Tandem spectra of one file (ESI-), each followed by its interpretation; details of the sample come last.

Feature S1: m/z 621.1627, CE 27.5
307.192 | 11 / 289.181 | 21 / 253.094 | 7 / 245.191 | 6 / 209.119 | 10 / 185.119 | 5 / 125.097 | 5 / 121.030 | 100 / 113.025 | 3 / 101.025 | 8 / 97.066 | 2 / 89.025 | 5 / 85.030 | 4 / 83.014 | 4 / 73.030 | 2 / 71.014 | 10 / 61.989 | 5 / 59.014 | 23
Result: Fragments with one fitting formula: 125.097 C8H13O-, 101.025 C4H5O3-, 71.014 C3H3O2-, 59.014 C2H3O2-. Ranked ion formulas (unconfirmed): C32H29O13- (94% of fragment height). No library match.

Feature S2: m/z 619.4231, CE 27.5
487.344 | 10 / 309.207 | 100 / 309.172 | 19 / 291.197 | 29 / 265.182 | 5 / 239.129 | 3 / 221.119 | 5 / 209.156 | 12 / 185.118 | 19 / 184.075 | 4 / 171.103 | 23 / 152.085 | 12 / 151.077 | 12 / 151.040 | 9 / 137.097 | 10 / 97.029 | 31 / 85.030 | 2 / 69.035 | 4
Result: The ion at 309.207 would be the monomer if this is a proton-bound dimer. Fragments with one fitting formula: 171.103 C9H15O3-, 137.097 C9H13O-, 97.029 C5H5O2-. Ranked ion formulas (unconfirmed): C36H59O8- (100% of fragment height). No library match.

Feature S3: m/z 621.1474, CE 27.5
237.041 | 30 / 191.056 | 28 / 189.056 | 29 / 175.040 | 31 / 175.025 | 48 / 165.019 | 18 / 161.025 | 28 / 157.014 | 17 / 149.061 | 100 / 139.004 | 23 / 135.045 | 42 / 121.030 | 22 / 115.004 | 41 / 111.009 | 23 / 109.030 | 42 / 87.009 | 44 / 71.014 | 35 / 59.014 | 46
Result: Ranked ion formulas (unconfirmed): C28H29O16- (100% of fragment height). If right, neutral C28H30O16, [M-H]-. If C28H29O16-: main product ions: 237.041 C11H9O6-, 191.056 C7H11O6-, 189.056 C11H9O3-, 175.040 C10H7O3-, 175.025 C6H7O6-, 165.019 C8H5O4-, 161.025 C9H5O3-, 157.014 C6H5O5-, 149.061 C9H9O2-, 135.045 C8H7O2-, 121.030 C7H5O2-, 115.004 C4H3O4-, 111.009 C5H3O3-, 109.030 C6H5O2-, 87.009 C3H3O3-, 71.014 C3H3O2-, 59.014 C2H3O2-. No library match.

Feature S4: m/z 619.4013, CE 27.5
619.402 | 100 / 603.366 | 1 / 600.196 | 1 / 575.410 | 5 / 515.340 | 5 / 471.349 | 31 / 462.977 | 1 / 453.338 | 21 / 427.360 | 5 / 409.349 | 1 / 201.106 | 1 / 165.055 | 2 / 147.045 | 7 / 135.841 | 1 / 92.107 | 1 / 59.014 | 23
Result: Best ion formula, uncertain: C39H55O6-.
Annotated peaks: 59.014 = C2H3O2-; 147.045 = C9H7O2-; 165.055 = C9H9O3-; 409.349 = C29H45O-; 427.360 = C29H47O2-; 453.338 = C30H45O3-; 471.349 = C30H47O4-; 515.340 = C31H47O6-; 575.410 = C38H55O4- loss of CO2; 619.402 = C39H55O6- precursor

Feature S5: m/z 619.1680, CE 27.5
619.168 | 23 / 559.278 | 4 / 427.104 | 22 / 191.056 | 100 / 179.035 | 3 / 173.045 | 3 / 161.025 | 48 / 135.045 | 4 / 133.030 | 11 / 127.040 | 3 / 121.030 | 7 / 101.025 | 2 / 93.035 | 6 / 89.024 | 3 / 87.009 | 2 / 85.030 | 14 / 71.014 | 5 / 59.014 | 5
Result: Ranked ion formulas (unconfirmed): C29H31O15- (94% of fragment height). If right, neutral C29H32O15, [M-H]-. If C29H31O15-: assigned ions: 427.104 C22H19O9-, 191.056 C7H11O6-, 161.025 C9H5O3-, 135.045 C8H7O2-, 133.030 C8H5O2-, 121.030 C7H5O2-, 93.035 C6H5O-, 85.030 C4H5O2-, 71.014 C3H3O2-, 59.014 C2H3O2-. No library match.

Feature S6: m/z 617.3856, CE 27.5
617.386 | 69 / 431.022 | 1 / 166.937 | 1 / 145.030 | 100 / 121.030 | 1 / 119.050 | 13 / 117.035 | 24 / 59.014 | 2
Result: [M-H]- of C39H54O6; a weak lead is 3-O-E-p-coumaroyl alphitolic acid, C=C(C)C1CCC2(C(=O)O)CCC3(C)C(CCC4C5(C)CC(O)C(OC(=O)C=Cc6ccc(O)cc6)C(C)(C)C5CCC43C)C12 or something close to it. Class: Prenol lipids.
Annotated peaks: 117.035 = C8H5O-; 119.050 = C8H7O-; 145.030 = C9H5O2-; 617.386 = C39H53O6- precursor
Possible structures for C39H54O6 [M-H]- (probability): 3-O-cis-Coumaroylmaslinic acid, CC1(C)CCC2(C(=O)O)CCC3(C)C(=CCC4C5(C)CC(O)C(OC(=O)C=Cc6ccc(O)cc6)C(C)(C)C5CCC43C)C2C1: 0.10; CC1CCC2(C(=O)O)CCC3(C)C(=CCC4C5(C)CC(O)C(OC(=O)C=Cc6ccc(O)cc6)C(C)(C)C5CCC43C)C2C1C: 0.05; 3-O-E-p-coumaroyl alphitolic acid, C=C(C)C1CCC2(C(=O)O)CCC3(C)C(CCC4C5(C)CC(O)C(OC(=O)C=Cc6ccc(O)cc6)C(C)(C)C5CCC43C)C12: 0.05; CC1CC(C(=O)O)C2CCC3(C)C(=CCC4C5(C)CC(O)C(OC(=O)C=Cc6ccc(O)cc6)C(C)(C)C5CCC43C)C2C1C: 0.04; none of these: 0.76

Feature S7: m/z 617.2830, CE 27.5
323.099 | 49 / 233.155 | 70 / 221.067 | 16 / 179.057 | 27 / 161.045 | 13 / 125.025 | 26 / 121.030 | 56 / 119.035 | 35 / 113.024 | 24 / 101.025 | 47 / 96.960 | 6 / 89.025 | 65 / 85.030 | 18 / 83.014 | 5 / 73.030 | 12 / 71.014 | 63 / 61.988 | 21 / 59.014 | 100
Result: Fragments with one fitting formula: 125.025 C6H5O3-, 119.035 C4H7O4-, 113.024 C5H5O3-, 101.025 C4H5O3-, 89.025 C3H5O3-, 85.030 C4H5O2-, 83.014 C4H3O2-, 73.030 C3H5O2-, 71.014 C3H3O2-, 59.014 C2H3O2-. Possible markers: 113.024 (hexuronic acid or hexose fragment), 89.025 (lactate). Ranked ion formulas (unconfirmed): C29H45O14- (93% of fragment height). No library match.

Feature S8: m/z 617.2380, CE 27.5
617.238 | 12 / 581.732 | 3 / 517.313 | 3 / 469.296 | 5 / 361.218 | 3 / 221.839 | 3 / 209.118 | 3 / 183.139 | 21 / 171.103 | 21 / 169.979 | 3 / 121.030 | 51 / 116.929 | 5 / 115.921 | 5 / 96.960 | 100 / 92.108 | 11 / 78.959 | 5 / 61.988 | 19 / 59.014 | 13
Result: Fragments with one fitting formula: 59.014 C2H3O2-. Ranked ion formulas (unconfirmed): C27H41N2O12S- (69% of fragment height). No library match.

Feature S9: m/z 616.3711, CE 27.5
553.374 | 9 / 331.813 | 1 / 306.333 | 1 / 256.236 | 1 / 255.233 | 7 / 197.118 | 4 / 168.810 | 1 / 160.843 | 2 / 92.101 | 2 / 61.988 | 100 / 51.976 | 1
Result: Ranked ion formulas (unconfirmed): C31H54NO11- (69% of fragment height). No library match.

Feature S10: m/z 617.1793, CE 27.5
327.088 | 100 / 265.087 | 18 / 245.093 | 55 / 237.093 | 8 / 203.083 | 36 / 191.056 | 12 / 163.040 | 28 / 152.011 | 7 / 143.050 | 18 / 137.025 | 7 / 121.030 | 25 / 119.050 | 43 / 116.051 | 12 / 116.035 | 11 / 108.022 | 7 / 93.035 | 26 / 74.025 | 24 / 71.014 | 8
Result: Fragments with one fitting formula: 116.051 C8H6N-, 116.035 C4H6NO3-, 93.035 C6H5O-, 74.025 C2H4NO2-, 71.014 C3H3O2-. Possible markers: 93.035 (phenolate), 74.025 (glycinate). Ranked ion formulas (unconfirmed): C20H33N4O18- (100% of fragment height). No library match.

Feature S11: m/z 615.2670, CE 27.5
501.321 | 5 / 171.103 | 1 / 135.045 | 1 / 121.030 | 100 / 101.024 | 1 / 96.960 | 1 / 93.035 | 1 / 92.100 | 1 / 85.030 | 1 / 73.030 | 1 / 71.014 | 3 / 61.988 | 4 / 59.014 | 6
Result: Fragments with one fitting formula: 59.014 C2H3O2-. Ranked ion formulas (unconfirmed): C30H47O9S2- (89% of fragment height); C30H39N4O10- (83% of fragment height). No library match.

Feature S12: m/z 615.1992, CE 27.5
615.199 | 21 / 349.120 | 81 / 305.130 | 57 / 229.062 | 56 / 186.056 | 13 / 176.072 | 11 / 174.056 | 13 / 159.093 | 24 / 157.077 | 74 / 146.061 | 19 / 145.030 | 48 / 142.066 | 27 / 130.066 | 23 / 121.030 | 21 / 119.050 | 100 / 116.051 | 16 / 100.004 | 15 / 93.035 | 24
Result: Fragments with one fitting formula: 159.093 C10H11N2-, 157.077 C10H9N2-, 142.066 C10H8N-, 130.066 C9H8N-, 116.051 C8H6N-, 100.004 C3H2NO3-, 93.035 C6H5O-. Possible markers: 93.035 (phenolate). Ranked ion formulas (unconfirmed): C33H31N2O10- (100% of fragment height). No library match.

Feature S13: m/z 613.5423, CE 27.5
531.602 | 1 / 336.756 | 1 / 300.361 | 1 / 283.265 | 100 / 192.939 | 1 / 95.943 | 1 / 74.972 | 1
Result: Best ion formula, uncertain: C37H73O6-.
Annotated peaks: 283.265 = C18H35O2-

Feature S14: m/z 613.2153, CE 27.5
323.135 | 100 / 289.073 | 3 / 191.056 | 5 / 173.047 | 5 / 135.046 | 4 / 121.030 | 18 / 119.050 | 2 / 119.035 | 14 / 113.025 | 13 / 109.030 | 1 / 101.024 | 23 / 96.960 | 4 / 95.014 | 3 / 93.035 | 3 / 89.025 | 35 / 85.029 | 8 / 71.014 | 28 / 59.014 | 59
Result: Fragments with one fitting formula: 119.035 C4H7O4-, 113.025 C5H5O3-, 101.024 C4H5O3-, 89.025 C3H5O3-, 85.029 C4H5O2-, 71.014 C3H3O2-, 59.014 C2H3O2-. Possible markers: 89.025 (lactate). Ranked ion formulas (unconfirmed): C28H37O15- (94% of fragment height). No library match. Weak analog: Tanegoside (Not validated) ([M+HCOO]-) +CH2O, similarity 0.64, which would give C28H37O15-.

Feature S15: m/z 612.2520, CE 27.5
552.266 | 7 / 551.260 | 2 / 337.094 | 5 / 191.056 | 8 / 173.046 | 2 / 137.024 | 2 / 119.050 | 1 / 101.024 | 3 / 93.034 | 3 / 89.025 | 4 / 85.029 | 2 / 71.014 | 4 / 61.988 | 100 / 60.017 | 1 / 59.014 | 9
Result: Ranked ion formulas (unconfirmed): C25H42NO16- (91% of fragment height). If C25H42NO16-: fragment formulas: 191.056 C7H11O6-, 59.014 C2H3O2-. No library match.

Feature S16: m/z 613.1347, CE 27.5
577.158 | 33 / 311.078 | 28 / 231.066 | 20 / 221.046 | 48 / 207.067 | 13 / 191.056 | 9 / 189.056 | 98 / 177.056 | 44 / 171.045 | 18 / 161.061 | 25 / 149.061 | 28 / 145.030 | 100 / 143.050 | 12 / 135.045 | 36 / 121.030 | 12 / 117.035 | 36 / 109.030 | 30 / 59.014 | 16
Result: Ranked ion formulas (unconfirmed): C33H25O12- (95% of fragment height). If right, neutral C33H26O12, [M-H]-. If C33H25O12-: fragments: 311.078 C14H15O8-, 231.066 C13H11O4-, 221.046 C11H9O5-, 207.067 C11H11O4-, 191.056 C7H11O6-, 189.056 C11H9O3-, 177.056 C10H9O3-, 171.045 C11H7O2-, 161.061 C10H9O2-, 149.061 C9H9O2-, 145.030 C9H5O2-, 143.050 C10H7O-, 135.045 C8H7O2-, 121.030 C7H5O2-, 117.035 C8H5O-, 109.030 C6H5O2-, 59.014 C2H3O2-. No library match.

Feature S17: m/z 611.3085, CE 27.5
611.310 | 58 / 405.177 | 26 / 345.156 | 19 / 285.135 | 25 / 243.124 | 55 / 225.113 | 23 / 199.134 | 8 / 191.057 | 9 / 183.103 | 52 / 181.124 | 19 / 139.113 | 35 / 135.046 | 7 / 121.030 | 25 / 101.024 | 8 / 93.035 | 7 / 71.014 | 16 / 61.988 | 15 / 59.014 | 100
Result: Fragments with one fitting formula: 139.113 C9H15O-, 101.024 C4H5O3-, 93.035 C6H5O-, 71.014 C3H3O2-, 59.014 C2H3O2-. Ranked ion formulas (unconfirmed): C31H47O12- (96% of fragment height). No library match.

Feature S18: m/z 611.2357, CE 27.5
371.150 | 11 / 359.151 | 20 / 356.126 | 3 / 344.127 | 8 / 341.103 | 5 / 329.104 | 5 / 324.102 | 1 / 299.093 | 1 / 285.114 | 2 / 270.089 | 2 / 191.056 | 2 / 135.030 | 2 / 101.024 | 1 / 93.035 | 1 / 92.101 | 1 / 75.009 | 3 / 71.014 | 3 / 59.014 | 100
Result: [M+CH3COO]- of C27H36O12; a weak lead is COc1cc(C2Oc3c(OC)cc(CCCOC4OC(CO)C(O)C(O)C4O)cc3C2CO)cc(OC)c1O or something close to it.
Annotated peaks: 59.014 = C2H3O2-; 329.104 = C18H17O6-; 341.103 = C19H17O6-; 359.151 = C20H23O6-; 371.150 = C21H23O6-

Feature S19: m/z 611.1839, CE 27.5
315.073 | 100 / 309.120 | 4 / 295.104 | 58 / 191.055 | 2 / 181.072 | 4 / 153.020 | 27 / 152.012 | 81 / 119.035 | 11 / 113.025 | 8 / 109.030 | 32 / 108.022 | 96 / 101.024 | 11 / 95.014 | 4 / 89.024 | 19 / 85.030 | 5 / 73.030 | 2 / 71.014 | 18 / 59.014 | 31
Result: Ranked ion formulas (unconfirmed): C24H35O18- (98% of fragment height); C25H39O13S2- (98% of fragment height). If C24H35O18-: fragment formulas: 315.073 C13H15O9-, 295.104 C11H19O9-, 153.020 C7H5O4-, 119.035 C4H7O4-, 113.025 C5H5O3-, 109.030 C6H5O2-, 101.024 C4H5O3-, 89.024 C3H5O3-, 85.030 C4H5O2-, 71.014 C3H3O2-, 59.014 C2H3O2-. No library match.

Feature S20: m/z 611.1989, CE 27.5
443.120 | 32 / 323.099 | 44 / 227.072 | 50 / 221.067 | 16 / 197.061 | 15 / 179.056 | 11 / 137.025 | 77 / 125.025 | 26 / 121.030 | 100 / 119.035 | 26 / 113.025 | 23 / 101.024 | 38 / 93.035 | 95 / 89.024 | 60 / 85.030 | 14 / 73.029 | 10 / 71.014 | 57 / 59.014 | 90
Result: C28H35O15-; most likely C26H32O13 as [M+CH3COO]-. No structure assigned.
Annotated peaks: 59.014 = C2H3O2-; 71.014 = C3H3O2-; 73.029 = C3H5O2-; 85.030 = C4H5O2-; 89.024 = C3H5O3-; 93.035 = C6H5O-; 101.024 = C4H5O3-; 113.025 = C5H5O3-; 119.035 = C4H7O4-; 121.030 = C7H5O2-; 125.025 = C6H5O3-; 137.025 = C7H5O3-; 179.056 = C6H11O6-; 197.061 = C13H9O2-; 221.067 = C8H13O7-; 227.072 = C14H11O3-; 323.099 = C12H19O10-; 443.120 = C19H23O12-
Possible structures for C26H32O13 [M+CH3COO]- (probability): O=C(OCc1ccccc1)c1ccccc1OC1OC(COC2OC(CO)C(O)C(O)C2O)C(O)C(O)C1O: 0.49; none of these: 0.51

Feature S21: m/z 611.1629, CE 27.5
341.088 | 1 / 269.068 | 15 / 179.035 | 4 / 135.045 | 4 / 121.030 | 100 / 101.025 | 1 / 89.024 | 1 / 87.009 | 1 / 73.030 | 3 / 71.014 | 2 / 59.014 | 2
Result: Ranked ion formulas (unconfirmed): C27H31O16- (100% of fragment height). If right, neutral C27H32O16, [M-H]-. If C27H31O16-: main product ions: 269.068 C12H13O7-, 121.030 C7H5O2-. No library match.

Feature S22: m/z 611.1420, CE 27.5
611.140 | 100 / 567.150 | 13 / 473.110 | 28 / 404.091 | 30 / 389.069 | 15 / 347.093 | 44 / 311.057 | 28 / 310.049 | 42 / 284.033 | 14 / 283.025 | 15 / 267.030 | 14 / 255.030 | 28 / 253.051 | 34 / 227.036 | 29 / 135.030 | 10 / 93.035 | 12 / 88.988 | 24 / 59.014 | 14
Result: Fragments with one fitting formula: 93.035 C6H5O-, 59.014 C2H3O2-. Possible markers: 93.035 (phenolate). Ranked ion formulas (unconfirmed): C30H27O14- (96% of fragment height). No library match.

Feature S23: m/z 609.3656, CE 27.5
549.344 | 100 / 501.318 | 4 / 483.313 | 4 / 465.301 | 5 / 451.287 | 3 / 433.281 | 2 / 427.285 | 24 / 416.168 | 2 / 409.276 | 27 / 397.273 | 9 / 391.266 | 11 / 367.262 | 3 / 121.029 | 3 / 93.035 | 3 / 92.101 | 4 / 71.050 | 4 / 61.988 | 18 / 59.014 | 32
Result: Neutral losses: C2H4O2 to 549.344. Fragments with one fitting formula: 59.014 C2H3O2-. Ranked ion formulas (unconfirmed): C34H49N4O6- (88% of fragment height). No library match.

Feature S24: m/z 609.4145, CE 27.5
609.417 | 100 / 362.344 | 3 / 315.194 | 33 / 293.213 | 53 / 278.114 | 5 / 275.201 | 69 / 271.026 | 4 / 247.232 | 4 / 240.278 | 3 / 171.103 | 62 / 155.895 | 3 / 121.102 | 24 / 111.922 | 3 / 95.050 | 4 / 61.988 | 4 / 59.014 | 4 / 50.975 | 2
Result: Fragments with one fitting formula: 171.103 C9H15O3-, 121.102 C9H13-, 95.050 C6H7O-, 59.014 C2H3O2-. No confident formula. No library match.

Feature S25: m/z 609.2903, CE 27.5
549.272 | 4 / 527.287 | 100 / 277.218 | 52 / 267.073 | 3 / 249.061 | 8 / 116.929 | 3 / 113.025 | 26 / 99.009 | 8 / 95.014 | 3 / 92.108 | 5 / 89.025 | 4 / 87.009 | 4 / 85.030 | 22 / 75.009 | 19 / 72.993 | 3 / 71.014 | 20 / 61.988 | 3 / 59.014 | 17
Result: Ranked ion formulas (unconfirmed): C31H45O12- (87% of fragment height). If right, neutral C31H46O12, [M-H]-. If C31H45O12-: main product ions: 527.287 C27H43O10-, 277.218 C18H29O2-, 249.061 C9H13O8-, 113.025 C5H5O3-, 99.009 C4H3O3-, 85.030 C4H5O2-, 75.009 C2H3O3-, 71.014 C3H3O2-, 59.014 C2H3O2-. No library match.

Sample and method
Source given for the study: Prunus persica
MS platform: Q Exactive
Data set: Reference metabolome of Prunus persica, several tissues, redundant spectra removed
